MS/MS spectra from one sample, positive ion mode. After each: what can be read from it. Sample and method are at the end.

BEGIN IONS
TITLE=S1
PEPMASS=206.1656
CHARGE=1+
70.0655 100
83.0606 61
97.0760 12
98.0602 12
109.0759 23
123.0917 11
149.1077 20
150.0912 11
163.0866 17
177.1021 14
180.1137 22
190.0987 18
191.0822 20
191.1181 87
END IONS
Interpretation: Composition C12H20N3+; not identified further. This scan alone may not settle the call. Retention time: 39 s.
Fragment ions: 149.1077 C9H13N2+ loss of C3H7N; 123.0917 C7H11N2+ loss of C5H9N; 109.0759 C6H9N2+ loss of C6H11N; 97.0760 C5H9N2+; 83.0606 C4H7N2+; 70.0655 C4H8N+

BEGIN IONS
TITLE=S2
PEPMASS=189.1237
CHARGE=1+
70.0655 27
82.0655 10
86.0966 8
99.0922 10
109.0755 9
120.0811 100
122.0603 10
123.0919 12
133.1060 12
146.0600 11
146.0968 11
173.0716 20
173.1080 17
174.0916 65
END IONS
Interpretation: Composition C8H17N2O3+; not identified further. Retention time: 40 s.

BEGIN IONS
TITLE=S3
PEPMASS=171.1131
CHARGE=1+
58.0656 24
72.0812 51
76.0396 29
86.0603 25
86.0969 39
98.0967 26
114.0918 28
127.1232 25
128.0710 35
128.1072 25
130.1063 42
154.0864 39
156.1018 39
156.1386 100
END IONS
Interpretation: C8H15N2O2+; most likely C8H14N2O2 as [M+H]+. No structure assigned. Retention time: 40 s.
Fragment ions: 154.0864 C8H12NO2+ loss of NH3; 128.1072 C7H14NO+ loss of HNCO; 128.0710 C6H10NO2+ loss of C2H5N; 127.1232 C7H15N2+ loss of CO2; 114.0918 C6H12NO+ loss of C2H3NO; 98.0967 C6H12N+ loss of C2H3NO2; 86.0969 C5H12N+ loss of C3H3NO2; 86.0603 C4H8NO+ loss of C4H7NO; 76.0396 C2H6NO2+ loss of C6H9N; 72.0812 C4H10N+ loss of C4H5NO2; 58.0656 C3H8N+

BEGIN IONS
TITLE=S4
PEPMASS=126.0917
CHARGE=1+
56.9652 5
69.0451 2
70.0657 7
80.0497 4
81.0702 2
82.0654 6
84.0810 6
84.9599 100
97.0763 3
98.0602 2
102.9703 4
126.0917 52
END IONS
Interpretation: Composition C7H12NO+; not identified further. This scan alone may not settle the call. Retention time: 40 s.

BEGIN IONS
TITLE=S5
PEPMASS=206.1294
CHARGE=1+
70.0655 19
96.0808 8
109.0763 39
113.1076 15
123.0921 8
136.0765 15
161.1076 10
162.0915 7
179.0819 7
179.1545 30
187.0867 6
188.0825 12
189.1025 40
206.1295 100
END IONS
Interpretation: Best ion formula, uncertain: C11H16N3O+. Retention time: 41 s.
Fragment ions: 206.1295 precursor; 189.1025 C11H13N2O+ loss of NH3; 162.0915 C10H12NO+ loss of CH4N2; 161.1076 C10H13N2+ loss of CH3NO; 136.0765 C8H10NO+ loss of C3H6N2; 123.0921 C7H11N2+ loss of C4H5NO; 113.1076 C6H13N2+ loss of C5H3NO; 109.0763 C6H9N2+ loss of C5H7NO; 96.0808 C6H10N+; 70.0655 C4H8N+

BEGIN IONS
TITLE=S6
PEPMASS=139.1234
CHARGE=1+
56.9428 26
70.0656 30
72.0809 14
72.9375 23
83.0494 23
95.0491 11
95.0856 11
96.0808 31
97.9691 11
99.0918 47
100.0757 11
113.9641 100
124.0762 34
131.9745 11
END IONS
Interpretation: Composition C8H15N2+; not identified further. This scan alone may not settle the call. Much of the strong signal is not assigned to this ion. Retention time: 42 s.

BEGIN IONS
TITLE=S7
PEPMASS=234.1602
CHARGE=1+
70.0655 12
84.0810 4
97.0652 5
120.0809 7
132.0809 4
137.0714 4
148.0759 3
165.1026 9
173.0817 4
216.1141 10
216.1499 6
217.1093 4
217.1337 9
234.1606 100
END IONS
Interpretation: C13H20N3O+; most likely C13H19N3O as [M+H]+. No structure assigned. Retention time: 48 s.
Fragment ions: 234.1606 precursor; 217.1337 C13H17N2O+ loss of NH3; 216.1499 C13H18N3+ loss of H2O; 165.1026 C9H13N2O+ loss of C4H7N; 148.0759 C9H10NO+ loss of C4H10N2; 137.0714 C7H9N2O+ loss of C6H11N; 132.0809 C9H10N+; 120.0809 C8H10N+; 97.0652 C6H9O+; 84.0810 C5H10N+; 70.0655 C4H8N+

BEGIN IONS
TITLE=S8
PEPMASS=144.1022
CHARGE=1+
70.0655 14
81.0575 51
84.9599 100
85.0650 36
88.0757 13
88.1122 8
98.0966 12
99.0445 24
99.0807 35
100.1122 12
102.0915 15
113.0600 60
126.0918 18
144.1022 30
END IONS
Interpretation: Composition C7H14NO2+; not identified further. Retention time: 49 s.
Fragment ions: 144.1022 precursor; 126.0918 C7H12NO+ loss of H2O; 113.0600 C6H9O2+ loss of CH5N; 102.0915 C5H12NO+ loss of C2H2O; 100.1122 C6H14N+ loss of CO2; 99.0807 C6H11O+ loss of CH3NO; 99.0445 C5H7O2+ loss of C2H7N; 98.0966 C6H12N+ loss of CH2O2; 88.1122 C5H14N+ loss of C2O2; 88.0757 C4H10NO+ loss of C3H4O; 85.0650 C5H9O+ loss of C2H5NO; 70.0655 C4H8N+ loss of C3H6O2

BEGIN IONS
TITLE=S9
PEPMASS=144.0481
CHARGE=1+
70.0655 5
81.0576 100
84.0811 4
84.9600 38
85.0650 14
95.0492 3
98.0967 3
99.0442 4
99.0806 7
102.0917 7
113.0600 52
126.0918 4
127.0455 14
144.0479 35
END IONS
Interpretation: Fragments with one fitting formula: 85.0650 C5H9O+. Retention time: 51 s.

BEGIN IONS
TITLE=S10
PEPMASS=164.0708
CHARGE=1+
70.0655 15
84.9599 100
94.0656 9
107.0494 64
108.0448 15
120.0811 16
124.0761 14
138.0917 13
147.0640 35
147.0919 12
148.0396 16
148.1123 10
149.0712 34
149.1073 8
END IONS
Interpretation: Composition C9H10NO2+; not identified further. This scan alone may not settle the call. Much of the strong signal is not assigned to this ion. Retention time: 52 s.

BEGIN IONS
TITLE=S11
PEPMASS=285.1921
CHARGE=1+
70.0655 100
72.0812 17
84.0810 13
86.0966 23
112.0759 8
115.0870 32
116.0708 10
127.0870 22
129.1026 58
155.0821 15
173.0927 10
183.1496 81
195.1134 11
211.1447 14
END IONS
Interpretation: [M+H]+ of C13H24N4O3; a weak lead is Melanocyte-inhibiting factor, CC(C)CC(NC(=O)C1CCCN1)C(=O)NCC(N)=O or something close to it. Retention time: 53 s.
Fragment ions: 211.1447 C11H19N2O2+ loss of C2H6N2O; 195.1134 C10H15N2O2+ loss of C3H10N2O; 183.1496 C10H19N2O+; 173.0927 C7H13N2O3+; 155.0821 C7H11N2O2+; 129.1026 C6H13N2O+; 127.0870 C6H11N2O+; 116.0708 C5H10NO2+; 115.0870 C5H11N2O+; 112.0759 C6H10NO+; 86.0966 C5H12N+; 84.0810 C5H10N+; 72.0812 C4H10N+; 70.0655 C4H8N+
Ranked candidates for C13H24N4O3 [M+H]+: Melanocyte-inhibiting factor, CC(C)CC(NC(=O)C1CCCN1)C(=O)NCC(N)=O, p=0.21; other, p=0.79

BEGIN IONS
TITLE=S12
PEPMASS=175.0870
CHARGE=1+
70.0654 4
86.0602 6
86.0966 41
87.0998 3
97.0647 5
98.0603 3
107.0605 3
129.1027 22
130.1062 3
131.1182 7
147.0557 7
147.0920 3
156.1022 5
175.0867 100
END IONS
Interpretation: Best ion formula, uncertain: C10H11N2O+. This scan alone may not settle the call. Retention time: 53 s.

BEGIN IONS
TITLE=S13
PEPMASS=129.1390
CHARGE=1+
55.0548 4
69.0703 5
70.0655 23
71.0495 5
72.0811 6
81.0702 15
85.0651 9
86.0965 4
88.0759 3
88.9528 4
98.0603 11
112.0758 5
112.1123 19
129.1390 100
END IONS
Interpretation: C7H17N2+; most likely C7H16N2 as [M+H]+. No structure assigned. Retention time: 53 s.
Fragment ions: 129.1390 precursor; 112.1123 C7H14N+ loss of NH3; 86.0965 C5H12N+ loss of C2H5N; 72.0811 C4H10N+ loss of C3H7N; 70.0655 C4H8N+ loss of C3H9N; 69.0703 C5H9+ loss of C2H8N2; 55.0548 C4H7+ loss of C3H10N2

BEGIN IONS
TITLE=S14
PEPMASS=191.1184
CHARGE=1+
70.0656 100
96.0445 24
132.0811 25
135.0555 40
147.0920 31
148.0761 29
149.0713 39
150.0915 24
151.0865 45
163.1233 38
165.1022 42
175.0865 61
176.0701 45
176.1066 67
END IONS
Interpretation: Best ion formula, uncertain: C11H15N2O+. Retention time: 56 s.
Fragment ions: 175.0865 C10H11N2O+ loss of CH4; 165.1022 C9H13N2O+ loss of C2H2; 163.1233 C10H15N2+ loss of CO; 151.0865 C8H11N2O+ loss of C3H4; 150.0915 C9H12NO+ loss of C2H3N; 149.0713 C8H9N2O+ loss of C3H6; 148.0761 C9H10NO+ loss of C2H5N; 147.0920 C9H11N2+ loss of C2H4O; 135.0555 C7H7N2O+ loss of C4H8; 132.0811 C9H10N+ loss of C2H5NO; 96.0445 C5H6NO+ loss of C6H9N; 70.0656 C4H8N+

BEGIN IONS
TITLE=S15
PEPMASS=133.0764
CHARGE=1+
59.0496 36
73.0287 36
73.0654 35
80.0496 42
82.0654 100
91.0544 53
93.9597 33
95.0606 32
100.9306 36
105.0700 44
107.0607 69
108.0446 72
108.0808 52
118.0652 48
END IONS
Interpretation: Best ion formula, uncertain: C8H9N2+. Retention time: 56 s.

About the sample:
Species: Homo sapiens
MS platform: Q Exactive
Preparation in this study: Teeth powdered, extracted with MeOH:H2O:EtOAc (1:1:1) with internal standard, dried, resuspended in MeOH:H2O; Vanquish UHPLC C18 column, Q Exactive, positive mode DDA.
Material: tooth crown (enamel and dentin)
Method: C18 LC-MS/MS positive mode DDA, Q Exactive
Treatment: hydrogen peroxide bleaching
Project: phase 3 300 human teeth samples
Keywords: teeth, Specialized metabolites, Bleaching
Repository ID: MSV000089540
